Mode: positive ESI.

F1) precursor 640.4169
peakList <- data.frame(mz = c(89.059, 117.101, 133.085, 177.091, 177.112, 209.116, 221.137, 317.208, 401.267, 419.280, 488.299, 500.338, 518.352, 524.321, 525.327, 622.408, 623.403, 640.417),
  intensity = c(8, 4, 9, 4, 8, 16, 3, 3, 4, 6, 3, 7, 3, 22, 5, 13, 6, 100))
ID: Precursor loses H2O to 622.408. Low-mass fragments fit 117.101 C5H13N2O+, 89.059 C4H9O2+. Tentative formulas, best first: C33H58N3O9+ (95% of fragment height). Eluted at 246 s.

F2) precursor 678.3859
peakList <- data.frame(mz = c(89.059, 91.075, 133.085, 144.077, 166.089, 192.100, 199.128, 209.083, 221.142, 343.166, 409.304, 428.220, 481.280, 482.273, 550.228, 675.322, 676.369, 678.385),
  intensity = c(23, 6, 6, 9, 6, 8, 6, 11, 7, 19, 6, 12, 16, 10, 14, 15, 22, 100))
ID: Low-mass fragments fit 91.075 C4H11O2+, 89.059 C4H9O2+. Eluted at 247 s.

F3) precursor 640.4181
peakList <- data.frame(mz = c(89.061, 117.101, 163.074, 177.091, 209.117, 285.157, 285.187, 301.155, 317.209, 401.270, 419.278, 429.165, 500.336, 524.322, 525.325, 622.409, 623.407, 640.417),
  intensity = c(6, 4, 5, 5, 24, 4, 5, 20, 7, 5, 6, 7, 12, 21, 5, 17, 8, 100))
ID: Precursor loses H2O to 622.409. Low-mass fragments fit 117.101 C5H13N2O+. Eluted at 248 s.

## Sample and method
Species: Homo sapiens
Instrument: maXis
Study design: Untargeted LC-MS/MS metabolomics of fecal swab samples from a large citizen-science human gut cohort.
Clinical group: unhealthy (not otherwise specified)
Material: feces
Extract: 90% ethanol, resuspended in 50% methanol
Title: AmericanGut3K dataset
Accession: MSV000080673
